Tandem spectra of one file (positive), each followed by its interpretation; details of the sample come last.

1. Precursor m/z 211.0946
105.0321 999 C7H5O+
109.0743 168
149.0579 321 C9H9O2+ loss of C2H6O2
152.1254 47
166.1449 307
167.1530 159
195.1489 117
Annotation: [M+H]+ of C11H14O4; best candidate, uncertain: 2-(2-Hydroxyethoxy)ethyl benzoate, O=C(OCCOCCO)c1ccccc1. Class: Benzene and substituted derivatives. Observed at 87 s.
Structure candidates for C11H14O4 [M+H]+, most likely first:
2-(2-Hydroxyethoxy)ethyl benzoate, O=C(OCCOCCO)c1ccccc1: 0.53
not listed: 0.47

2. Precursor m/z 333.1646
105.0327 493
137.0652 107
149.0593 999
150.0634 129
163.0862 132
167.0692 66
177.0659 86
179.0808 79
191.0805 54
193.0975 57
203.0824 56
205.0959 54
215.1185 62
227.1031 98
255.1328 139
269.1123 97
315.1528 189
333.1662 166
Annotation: Mass differences fit H2O to 315.1528. Observed at 78 s.

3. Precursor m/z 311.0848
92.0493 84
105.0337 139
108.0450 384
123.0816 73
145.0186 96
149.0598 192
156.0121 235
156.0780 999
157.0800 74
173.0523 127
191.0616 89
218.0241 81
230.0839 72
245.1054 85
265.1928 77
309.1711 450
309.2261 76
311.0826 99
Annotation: By mass alone: 92.0493 C6H6N+. Observed at 237 s.

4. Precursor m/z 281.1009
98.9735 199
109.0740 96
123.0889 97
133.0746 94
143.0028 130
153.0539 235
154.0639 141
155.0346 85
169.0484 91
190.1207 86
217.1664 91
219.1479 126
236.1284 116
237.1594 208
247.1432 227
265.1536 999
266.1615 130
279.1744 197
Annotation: No annotation. Observed at 157 s.

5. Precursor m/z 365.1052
143.0307 95
185.0408 33
187.0567 57
191.0806 29
201.0536 18
202.0690 52 C8H12NO5+
203.0515 220 C7H8N4NaO2+
209.0888 19
214.0921 22
227.1032 30
244.0783 208
273.1424 21
274.0872 29
286.1095 18
347.0920 28 C13H16N4NaO6+ loss of H2O
363.0804 17
363.1770 93
365.1045 999 C13H18N4NaO7+ (precursor)
Annotation: Tentative composition C13H18N4NaO7+. Observed at 15 s.

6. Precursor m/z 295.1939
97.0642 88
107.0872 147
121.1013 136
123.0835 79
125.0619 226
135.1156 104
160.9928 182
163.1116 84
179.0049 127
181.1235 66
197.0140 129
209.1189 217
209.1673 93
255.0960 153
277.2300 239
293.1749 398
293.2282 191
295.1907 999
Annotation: By mass alone: 121.1013 C9H13+. Observed at 262 s.

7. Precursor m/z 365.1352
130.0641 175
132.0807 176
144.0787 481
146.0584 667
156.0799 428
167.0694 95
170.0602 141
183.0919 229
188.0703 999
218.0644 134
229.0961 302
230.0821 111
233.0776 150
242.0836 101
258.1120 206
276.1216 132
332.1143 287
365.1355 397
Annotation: By mass alone: 156.0799 C11H10N+, 130.0641 C9H8N+. Commonly read as 130.0641 (indole methylene), though other structures fit. Ranked ion formulas (unconfirmed): C14H25N2O7S+ (100% of fragment height). Observed at 53 s.

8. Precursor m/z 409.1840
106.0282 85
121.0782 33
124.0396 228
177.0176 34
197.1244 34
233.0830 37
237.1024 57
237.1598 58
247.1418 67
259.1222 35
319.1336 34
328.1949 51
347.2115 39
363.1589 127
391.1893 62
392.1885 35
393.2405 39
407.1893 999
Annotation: Tentative composition C19H30NaO8+. A better scan would help confirm this. Some main peaks are unassigned, so the spectrum may be mixed. Observed at 170 s.

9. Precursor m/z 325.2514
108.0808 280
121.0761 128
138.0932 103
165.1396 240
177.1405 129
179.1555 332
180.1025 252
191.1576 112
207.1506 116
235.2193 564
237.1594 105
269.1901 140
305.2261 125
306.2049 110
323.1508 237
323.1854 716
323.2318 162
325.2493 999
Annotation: Mass differences fit C4H8 to 269.1901. By mass alone: 108.0808 C7H10N+. Observed at 222 s.

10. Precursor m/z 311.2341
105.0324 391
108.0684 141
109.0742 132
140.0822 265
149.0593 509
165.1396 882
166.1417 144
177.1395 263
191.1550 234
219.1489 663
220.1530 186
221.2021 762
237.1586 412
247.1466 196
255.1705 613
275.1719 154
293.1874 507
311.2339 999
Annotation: Mass differences fit C4H8 to 255.1705. Observed at 197 s.

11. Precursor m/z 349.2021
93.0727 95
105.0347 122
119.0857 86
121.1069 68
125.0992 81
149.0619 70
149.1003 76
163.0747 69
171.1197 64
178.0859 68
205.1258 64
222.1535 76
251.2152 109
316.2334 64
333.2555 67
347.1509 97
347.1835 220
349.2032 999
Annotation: Unknown. Observed at 270 s.

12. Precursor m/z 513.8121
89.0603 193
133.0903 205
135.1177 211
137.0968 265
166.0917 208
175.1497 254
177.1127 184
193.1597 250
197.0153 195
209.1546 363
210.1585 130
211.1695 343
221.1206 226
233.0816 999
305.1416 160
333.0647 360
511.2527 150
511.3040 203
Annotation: By mass alone: 89.0603 C4H9O2+. Commonly read as 89.0603 (polyethylene glycol unit), though other structures fit. Observed at 234 s.

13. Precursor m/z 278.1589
86.0955 123 C5H12N+
97.0287 62 C5H5O2+
99.0431 79 C5H7O2+
111.0423 62 C6H7O2+
127.0618 62
128.1061 159 C7H14NO+
144.0986 75
145.0717 186
156.1006 77 C8H14NO2+
158.1169 62 C8H16NO2+
161.0177 619
162.0221 60
196.1319 365 C11H18NO2+ loss of CH6O4
214.1429 999 C11H20NO3+ loss of CH2O2 + H2O
215.1452 68
242.1373 410 C12H20NO4+ loss of 2 H2O
258.1721 58
260.1458 185 C12H22NO5+ loss of H2O
Annotation: Likely formula C12H23NO6 ([M+H]+, ion C12H24NO6+). Observed at 29 s.
Structure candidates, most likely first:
beta-anthropyranose, COC1C(O)OC(C)C(NC(=O)CC(C)(C)O)C1O as [M+H]+: 0.13
CC(C)CC(NCC(O)C(O)C(O)C(O)CO)C(=O)O as [M+H-H2O]+ (in silico): 0.04
not listed: 0.83

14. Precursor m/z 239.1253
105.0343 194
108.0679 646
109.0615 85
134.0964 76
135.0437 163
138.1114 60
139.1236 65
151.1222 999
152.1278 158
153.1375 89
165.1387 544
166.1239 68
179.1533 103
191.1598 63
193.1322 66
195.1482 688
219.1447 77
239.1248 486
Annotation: By mass alone: 165.1387 C10H17N2+. Observed at 181 s.

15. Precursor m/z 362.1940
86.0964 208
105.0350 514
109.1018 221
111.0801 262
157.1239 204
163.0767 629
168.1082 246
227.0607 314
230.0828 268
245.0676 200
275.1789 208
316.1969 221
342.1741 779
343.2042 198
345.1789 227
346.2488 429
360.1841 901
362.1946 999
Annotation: Tentative composition C20H28NO5+. Another ion of the same compound would help confirm this. Observed at 213 s.

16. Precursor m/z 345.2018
105.0327 176 C7H5O+
163.0775 55
165.0655 66 C8H9N2O2+
167.0804 68 C8H11N2O2+
179.0809 108 C9H11N2O2+
183.0762 89 C8H11N2O3+
184.0835 115
185.0901 77 C8H13N2O3+
197.0922 70 C9H13N2O3+
231.1463 101 C14H19N2O+
254.1600 88
255.1690 310 C13H23N2O3+ loss of C3H6O3
275.1218 137 C11H19N2O6+ loss of C5H10
285.1804 234 C14H25N2O4+ loss of C2H4O2
291.1678 109 C16H23N2O3+ loss of 3 H2O
309.1815 312
327.1911 312 C16H27N2O5+ loss of H2O
345.2018 999 C16H29N2O6+ (precursor)
Annotation: Tentative composition C16H29N2O6+. Observed at 26 s.

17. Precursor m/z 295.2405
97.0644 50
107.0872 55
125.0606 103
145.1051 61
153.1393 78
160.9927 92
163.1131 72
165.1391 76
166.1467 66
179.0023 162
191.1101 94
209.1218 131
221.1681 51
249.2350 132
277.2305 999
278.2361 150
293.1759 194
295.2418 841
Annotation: Mass differences fit H2O to 277.2305, CH2O2 to 249.2350. Observed at 260 s.

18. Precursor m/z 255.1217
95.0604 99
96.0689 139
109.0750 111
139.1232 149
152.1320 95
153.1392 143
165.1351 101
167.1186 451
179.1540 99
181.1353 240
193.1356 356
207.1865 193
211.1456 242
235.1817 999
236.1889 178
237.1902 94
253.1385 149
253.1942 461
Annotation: By mass alone: 139.1232 C8H15N2+, 95.0604 C5H7N2+. Observed at 211 s.

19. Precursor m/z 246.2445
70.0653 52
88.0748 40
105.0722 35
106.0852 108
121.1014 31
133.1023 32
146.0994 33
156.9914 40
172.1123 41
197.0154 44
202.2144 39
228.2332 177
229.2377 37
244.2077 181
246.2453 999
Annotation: Mass differences fit H2O to 228.2332. Observed at 270 s.

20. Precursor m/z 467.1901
203.0494 45
261.1049 40 C13H18NaO4+
337.0988 44
449.1809 71
467.1881 999 C21H32NaO10+ (precursor)
Annotation: Likely formula C21H32O10 ([M+Na]+, ion C21H32NaO10+). A better scan would help confirm this. Observed at 125 s.

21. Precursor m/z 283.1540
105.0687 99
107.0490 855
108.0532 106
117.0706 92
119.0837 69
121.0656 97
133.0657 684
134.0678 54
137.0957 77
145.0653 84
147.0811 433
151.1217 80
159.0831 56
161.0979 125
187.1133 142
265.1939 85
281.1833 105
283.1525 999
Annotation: Tentative composition C15H23O5+. Another ion of the same compound would help confirm this. Observed at 218 s.

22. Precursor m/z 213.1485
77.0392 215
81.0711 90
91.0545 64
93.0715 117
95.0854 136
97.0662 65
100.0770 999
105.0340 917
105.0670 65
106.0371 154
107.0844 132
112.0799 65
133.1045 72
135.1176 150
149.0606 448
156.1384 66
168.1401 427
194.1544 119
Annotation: By mass alone: 156.1384 C9H18NO+, 95.0854 C7H11+. Observed at 265 s.

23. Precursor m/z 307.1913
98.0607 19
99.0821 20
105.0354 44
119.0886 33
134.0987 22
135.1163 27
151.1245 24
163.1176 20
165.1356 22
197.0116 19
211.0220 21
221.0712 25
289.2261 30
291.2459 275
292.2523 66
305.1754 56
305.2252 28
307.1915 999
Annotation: By mass alone: 135.1163 C10H15+, 98.0607 C5H8NO+. Observed at 272 s.

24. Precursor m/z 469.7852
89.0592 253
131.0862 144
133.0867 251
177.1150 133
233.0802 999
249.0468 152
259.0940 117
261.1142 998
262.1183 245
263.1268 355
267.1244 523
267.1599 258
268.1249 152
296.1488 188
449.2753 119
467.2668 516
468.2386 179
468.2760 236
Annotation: By mass alone: 89.0592 C4H9O2+. Commonly read as 89.0592 (polyethylene glycol unit), though other structures fit. Observed at 229 s.

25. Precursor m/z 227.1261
93.0697 82 C7H9+
95.0854 66 C7H11+
97.0647 64 C6H9O+
98.0592 209
105.0696 101 C8H9+
109.0746 64
109.1016 76 C8H13+
111.0803 59 C7H11O+
119.0838 57 C9H11+
121.0279 999 C7H5O2+
122.0322 66
123.0804 167 C8H11O+
131.0847 63 C10H11+ loss of C2H8O4
149.0967 66
151.1116 55 C10H15O+ loss of C2H4O3
165.0538 347 C9H9O3+ loss of C3H10O
165.1380 138
225.1628 91
Annotation: Tentative composition C12H19O4+. Observed at 192 s.

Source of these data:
Source: Homo sapiens
Instrument: maXis
This injection: material: rectal swab; method: C18 RP-UHPLC, positive, Bruker maXis Impact; clinical group: pregnant; treatment: before probiotic supplement
Data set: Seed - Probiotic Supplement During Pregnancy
